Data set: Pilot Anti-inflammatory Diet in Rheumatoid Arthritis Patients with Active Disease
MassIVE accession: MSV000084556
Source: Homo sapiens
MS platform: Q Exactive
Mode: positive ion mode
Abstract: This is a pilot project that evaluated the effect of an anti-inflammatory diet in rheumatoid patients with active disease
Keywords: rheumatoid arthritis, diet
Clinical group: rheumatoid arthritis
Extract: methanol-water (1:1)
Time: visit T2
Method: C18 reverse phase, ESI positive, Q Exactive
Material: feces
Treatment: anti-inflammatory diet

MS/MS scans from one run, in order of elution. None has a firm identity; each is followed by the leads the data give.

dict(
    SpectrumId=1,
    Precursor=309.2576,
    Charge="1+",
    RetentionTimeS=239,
    ions=[(309.258, 100.0, "C23H33+ precursor"), (147.044, 24.0), (215.179, 20.7, "C16H23+"), (201.164, 15.1, "C15H21+"), (147.117, 11.6, "C11H15+"), (107.086, 9.7, "C8H11+"), (81.070, 8.3, "C6H9+"), (199.148, 8.0, "C15H19+"), (161.133, 7.9, "C12H17+"), (121.102, 7.4, "C9H13+"), (145.101, 7.1, "C11H13+"), (149.132, 7.0, "C11H17+"), (95.086, 6.8, "C7H11+"), (213.164, 6.8, "C16H21+"), (225.091, 6.4), (227.180, 6.3, "C17H23+"), (105.070, 5.9, "C8H9+"), (93.070, 5.4, "C7H9+"), (109.101, 5.4, "C8H13+"), (119.086, 5.4, "C9H11+"), (159.117, 4.5, "C12H15+"), (133.101, 3.9, "C10H13+"), (291.195, 3.5), (163.148, 3.4, "C12H19+"), (163.039, 3.4), (91.055, 3.3, "C7H7+"), (273.185, 3.2), (79.055, 3.1, "C6H7+")]
)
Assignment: Tentative composition C23H33+. This spectrum alone may not be enough to confirm it.

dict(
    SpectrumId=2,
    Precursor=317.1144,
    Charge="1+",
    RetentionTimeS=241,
    ions=[(317.115, 100.0, "C19H18NaO3+ precursor"), (194.118, 30.7), (192.102, 29.1), (299.105, 18.3, "C19H16NaO2+"), (81.034, 11.7, "C5H5O+"), (81.071, 11.1, "C6H9+"), (299.200, 9.9), (85.029, 9.6, "C4H5O2+"), (121.065, 8.5, "C8H9O+"), (145.101, 8.4, "C11H13+"), (67.055, 8.3, "C5H7+"), (95.086, 7.8, "C7H11+"), (93.070, 7.6, "C7H9+"), (141.055, 7.5, "C7H9O3+"), (124.076, 7.5), (133.101, 7.1, "C10H13+"), (109.029, 6.7, "C6H5O2+"), (119.086, 6.6, "C9H11+"), (107.086, 6.6, "C8H11+"), (159.117, 6.4, "C12H15+"), (105.071, 6.2, "C8H9+"), (299.136, 6.1), (69.071, 5.7, "C5H9+"), (109.102, 5.7, "C8H13+"), (94.053, 5.4), (129.071, 5.4, "C10H9+"), (95.050, 5.2, "C6H7O+"), (91.055, 5.2, "C7H7+")]
)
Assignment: Tentative composition C19H18NaO3+. Another ion of the same compound would help confirm this.

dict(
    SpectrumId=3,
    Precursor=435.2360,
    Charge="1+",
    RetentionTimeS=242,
    ions=[(435.234, 100.0, "C22H36NaO7+ precursor"), (95.086, 11.5, "C7H11+"), (145.102, 10.2, "C11H13+"), (417.226, 8.9, "C22H34NaO6+"), (310.128, 8.6), (133.102, 6.4, "C10H13+"), (121.102, 5.9, "C9H13+"), (305.174, 5.8, "C16H26NaO4+"), (93.071, 5.8, "C7H9+"), (119.086, 5.6, "C9H11+"), (109.102, 5.3, "C8H13+"), (159.118, 5.0, "C12H15+"), (81.071, 4.9, "C6H9+"), (197.133, 4.6, "C15H17+"), (199.150, 4.4), (428.083, 4.3), (107.086, 4.2, "C8H11+"), (135.117, 4.1, "C10H15+"), (236.082, 3.9), (180.852, 3.7), (69.071, 3.7, "C5H9+"), (161.097, 3.6, "C11H13O+"), (186.945, 3.4), (236.749, 3.3), (149.133, 3.3, "C11H17+"), (66.891, 3.0)]
)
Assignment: Likely formula C22H36O7 ([M+Na]+, ion C22H36NaO7+).
